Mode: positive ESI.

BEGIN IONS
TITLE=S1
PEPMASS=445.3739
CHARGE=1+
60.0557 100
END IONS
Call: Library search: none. Candidate ion formulas, none certain: C23H49N4O4+, score 0.11. It comes off at 8.6 min.

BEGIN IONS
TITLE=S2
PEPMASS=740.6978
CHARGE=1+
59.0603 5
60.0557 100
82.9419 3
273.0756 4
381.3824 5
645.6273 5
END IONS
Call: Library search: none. Candidate ion formulas, none certain: C43H90N5O4+, score 0.25. Low-mass fragments fit 59.0603 C2H7N2+. It comes off at 8.9 min.

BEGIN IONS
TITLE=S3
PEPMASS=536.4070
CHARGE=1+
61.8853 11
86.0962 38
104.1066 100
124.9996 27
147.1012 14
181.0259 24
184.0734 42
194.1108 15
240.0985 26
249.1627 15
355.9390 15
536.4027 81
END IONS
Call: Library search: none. Candidate ion formulas, none certain: C28H59NO6P+, score 0.86. The first would be C28H58NO6P as [M+H]+. Assuming C28H59NO6P+: main product ions: 249.1627 C19H21+, 240.0985 C8H19NO5P+, 184.0734 C5H15NO4P+, 181.0259 C5H10O5P+, 147.1012 C7H15O3+, 124.9996 C2H6O4P+, 104.1066 C5H14NO+, 86.0962 C5H12N+. It comes off at 9.4 min.

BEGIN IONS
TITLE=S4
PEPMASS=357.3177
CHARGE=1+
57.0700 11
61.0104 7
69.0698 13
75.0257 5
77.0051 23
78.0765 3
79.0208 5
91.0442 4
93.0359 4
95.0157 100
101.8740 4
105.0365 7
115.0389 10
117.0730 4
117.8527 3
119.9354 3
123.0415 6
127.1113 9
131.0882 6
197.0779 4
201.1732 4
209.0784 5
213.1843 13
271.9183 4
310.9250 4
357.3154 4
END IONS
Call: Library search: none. No confident formula. Low-mass fragments fit 127.1113 C8H15O+, 115.0389 C5H7O3+, 69.0698 C5H9+, 57.0700 C4H9+. The spectrum may be mixed. It comes off at 9.4 min.

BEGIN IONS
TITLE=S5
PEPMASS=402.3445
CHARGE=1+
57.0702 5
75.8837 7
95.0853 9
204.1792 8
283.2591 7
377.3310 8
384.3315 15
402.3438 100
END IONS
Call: Best ion formula, uncertain: C27H45O2+. What was isolated is the M+1 isotope of that ion. It comes off at 9.4 min.

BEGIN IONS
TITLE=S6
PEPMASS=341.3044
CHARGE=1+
51.0773 9
55.0543 16 C4H7+
57.0336 23 C3H5O+
57.0700 80 C4H9+
67.0542 11 C5H7+
69.0697 19 C5H9+
71.0855 67 C5H11+
80.9476 17
81.0696 22 C6H9+
83.0854 23 C6H11+
85.1009 36 C6H13+
95.0854 46 C7H11+
109.1013 29 C8H13+
120.0036 14
121.1610 12
123.1165 13 C9H15+
143.8221 15
166.8165 12
183.0633 17
209.0777 28
233.8359 12
272.7758 15
285.2799 17
285.3098 14
296.2933 27
299.0600 29
341.3043 100 C21H41O3+ (precursor)
END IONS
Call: Probably MG 18:0, C21H42O4, as [M+H-H2O]+. (p = 0.86). It comes off at 9.7 min.

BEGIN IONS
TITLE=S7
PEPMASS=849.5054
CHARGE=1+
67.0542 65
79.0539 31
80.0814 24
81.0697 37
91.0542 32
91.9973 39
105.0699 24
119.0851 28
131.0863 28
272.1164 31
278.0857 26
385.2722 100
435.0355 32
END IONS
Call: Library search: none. No confident formula. Low-mass fragments fit 119.0851 C9H11+, 105.0699 C8H9+, 91.0542 C7H7+, 81.0697 C6H9+, 79.0539 C6H7+, 67.0542 C5H7+. Commonly read as 91.0542 (benzyl or tropylium), though other structures fit. It comes off at 9.8 min.

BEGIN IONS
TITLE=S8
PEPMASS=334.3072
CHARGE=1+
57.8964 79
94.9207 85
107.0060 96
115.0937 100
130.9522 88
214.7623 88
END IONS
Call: Ion formula C20H41NNaO+; adduct and structure open. This ion alone may not settle the call. Some main peaks are unassigned, so the spectrum may be mixed. It comes off at 9.9 min.

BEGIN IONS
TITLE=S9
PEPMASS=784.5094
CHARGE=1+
76.8993 8
86.0962 29 C5H12N+
94.8850 8
146.9817 10 C2H5NaO4P+
315.6870 9
316.1964 9
387.8400 11
557.5714 10
601.4414 100
725.4376 16 C37H67NaO10P+
END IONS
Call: Probably PC 32:2;O2, C40H76NO10P, as [M+Na]+. (p = 0.72). It comes off at 10.0 min.

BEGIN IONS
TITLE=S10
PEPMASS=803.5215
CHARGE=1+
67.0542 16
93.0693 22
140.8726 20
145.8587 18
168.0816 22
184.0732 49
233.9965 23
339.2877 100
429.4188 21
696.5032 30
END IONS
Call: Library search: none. No confident formula. Low-mass fragments fit 93.0693 C7H9+, 67.0542 C5H7+. It comes off at 10.2 min.

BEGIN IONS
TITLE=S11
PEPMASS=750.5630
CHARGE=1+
86.0963 7 C5H12N+
124.9993 2
184.0730 100 C5H15NO4P+
END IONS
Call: Ion formula C40H81NO9P+; adduct and structure open. (p = 1.00). It comes off at 10.4 min.

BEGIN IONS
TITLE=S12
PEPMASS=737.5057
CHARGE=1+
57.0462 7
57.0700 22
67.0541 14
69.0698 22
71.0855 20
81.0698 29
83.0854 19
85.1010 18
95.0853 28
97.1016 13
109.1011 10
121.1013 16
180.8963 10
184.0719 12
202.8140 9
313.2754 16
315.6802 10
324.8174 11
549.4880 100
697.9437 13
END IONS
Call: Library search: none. Candidate ion formulas, none certain: C37H74N2O10P+, score 0.16. Low-mass fragments fit 121.1013 C9H13+, 109.1011 C8H13+, 95.0853 C7H11+, 85.1010 C6H13+, 83.0854 C6H11+, 81.0698 C6H9+, 71.0855 C5H11+, 69.0698 C5H9+, 67.0541 C5H7+, 57.0700 C4H9+. It comes off at 10.5 min.

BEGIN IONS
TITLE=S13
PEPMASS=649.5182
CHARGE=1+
55.0543 41 C4H7+
57.0700 19 C4H9+
66.9429 16
67.0543 76 C5H7+
69.0697 65 C5H9+
79.0542 79 C6H7+
80.8840 20
81.0697 100 C6H9+
81.9486 17
83.0855 57 C6H11+
91.0542 81 C7H7+
93.0699 65 C7H9+
95.0855 98 C7H11+
97.1010 53 C7H13+
105.0701 50 C8H9+
107.0847 25 C8H11+
109.1008 33 C8H13+
117.0694 44 C9H9+
119.0852 28 C9H11+
121.1007 41 C9H13+
129.0699 20 C10H9+
131.0847 37 C10H11+
135.1169 22 C10H15+
159.1167 18 C12H15+
250.1121 19
469.2022 23
647.7608 24
649.5127 33 C43H69O4+ (precursor)
END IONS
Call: Likely formula C43H70O5 ([M+H-H2O]+, ion C43H69O4+). Class: Glycerolipids. (p = 0.86). It comes off at 10.5 min.

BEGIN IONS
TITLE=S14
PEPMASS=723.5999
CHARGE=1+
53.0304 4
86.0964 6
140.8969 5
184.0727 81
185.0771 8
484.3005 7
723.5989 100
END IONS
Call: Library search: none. No confident formula. Low-mass fragments fit 86.0964 C5H12N+. It comes off at 10.6 min.

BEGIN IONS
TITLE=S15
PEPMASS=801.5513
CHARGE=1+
184.0728 8
219.1738 100 C15H23O+ from *Cc1cc(C(C)(C)C)c(O)c(C(C)(C)C)c1
END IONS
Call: [M+NH4]+ of C48H69N3O6, probably Irganox 3114, CC(C)(C)c1cc(Cn2c(=O)n(Cc3cc(C(C)(C)C)c(O)c(C(C)(C)C)c3)c(=O)n(Cc3cc(C(C)(C)C)c(O)c(C(C)(C)C)c3)c2=O)cc(C(C)(C)C)c1O. (p = 0.71). It comes off at 10.6 min.
Chance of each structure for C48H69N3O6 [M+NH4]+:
  Irganox 3114, CC(C)(C)c1cc(Cn2c(=O)n(Cc3cc(C(C)(C)C)c(O)c(C(C)(C)C)c3)c(=O)n(Cc3cc(C(C)(C)C)c(O)c(C(C)(C)C)c3)c2=O)cc(C(C)(C)C)c1O 0.71
  something else 0.29

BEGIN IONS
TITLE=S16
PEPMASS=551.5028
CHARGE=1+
57.0700 100 C4H9+
63.0667 8
67.0540 23 C5H7+
69.0699 24 C5H9+
71.0855 85 C5H11+
81.0698 37 C6H9+
83.0852 46 C6H11+
85.1012 50 C6H13+
95.0855 52 C7H11+
97.1010 15 C7H13+
109.1011 44 C8H13+
111.1170 11 C8H15+
123.0412 11
123.1165 23 C9H15+
174.2047 8
239.2366 17 C16H31O+
322.9153 11
339.8433 10
341.0925 9
392.2694 9
528.6990 10
551.5032 73 C35H67O4+ (precursor)
END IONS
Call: Best ion formula, uncertain: C35H67O4+. It comes off at 10.7 min.

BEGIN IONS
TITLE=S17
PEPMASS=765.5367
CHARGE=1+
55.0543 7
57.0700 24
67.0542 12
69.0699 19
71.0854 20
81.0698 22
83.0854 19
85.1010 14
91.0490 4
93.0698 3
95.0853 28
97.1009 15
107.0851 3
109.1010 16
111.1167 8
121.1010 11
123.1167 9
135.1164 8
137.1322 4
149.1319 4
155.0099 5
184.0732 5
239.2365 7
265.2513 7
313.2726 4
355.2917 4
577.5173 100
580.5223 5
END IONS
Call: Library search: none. No confident formula. Low-mass fragments fit 135.1164 C10H15+, 123.1167 C9H15+, 121.1010 C9H13+, 111.1167 C8H15+, 109.1010 C8H13+, 97.1009 C7H13+, 95.0853 C7H11+, 85.1010 C6H13+, 83.0854 C6H11+, 81.0698 C6H9+, 71.0854 C5H11+, 69.0699 C5H9+, 67.0542 C5H7+, 57.0700 C4H9+, 55.0543 C4H7+. It comes off at 10.9 min.

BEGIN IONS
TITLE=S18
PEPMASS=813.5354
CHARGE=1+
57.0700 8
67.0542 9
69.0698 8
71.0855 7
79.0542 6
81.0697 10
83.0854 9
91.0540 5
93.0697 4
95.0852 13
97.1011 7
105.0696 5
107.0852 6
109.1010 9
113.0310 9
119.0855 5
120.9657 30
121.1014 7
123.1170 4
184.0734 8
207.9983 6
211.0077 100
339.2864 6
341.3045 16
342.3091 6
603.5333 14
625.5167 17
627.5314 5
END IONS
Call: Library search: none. No confident formula. Low-mass fragments fit 121.1014 C9H13+, 119.0855 C9H11+, 109.1010 C8H13+, 107.0852 C8H11+, 97.1011 C7H13+, 95.0852 C7H11+, 91.0540 C7H7+, 83.0854 C6H11+, 81.0697 C6H9+, 79.0542 C6H7+, 71.0855 C5H11+, 69.0698 C5H9+, 67.0542 C5H7+, 57.0700 C4H9+. It comes off at 11.1 min.

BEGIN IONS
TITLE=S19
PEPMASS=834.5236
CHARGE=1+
66.0411 5
71.0855 5 C5H11+
86.0963 17 C5H12N+
110.0214 13 C3H5NNaO2+
120.9663 39
146.9816 40 C2H5NaO4P+
184.0734 13
207.9978 100 C3H8NNaO6P+
233.0437 5 C12H9O5+
250.2146 5 C14H29NNaO+
273.0526 6
273.0846 5 C10H19NaO5P+
297.3592 5
463.2134 7
519.7268 7
547.4733 6
569.4523 20
593.4482 6
627.5339 6 C41H71O4+
649.5132 16
679.9697 6
693.4473 11
783.4668 6
END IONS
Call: Likely formula C44H78NO10P ([M+Na]+, ion C44H78NNaO10P+). Class: Glycerophospholipids. (p = 0.76). It comes off at 11.1 min.

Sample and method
Sample origin: Homo sapiens
Instrument: Thermo Q Exactive Orbitrap
This injection: treatment: 13C3 serine tracer; material: lung cancer cells; method: reversed phase C18, positive mode; genotype: wild type; time: 24 hours; strain: A549
Title: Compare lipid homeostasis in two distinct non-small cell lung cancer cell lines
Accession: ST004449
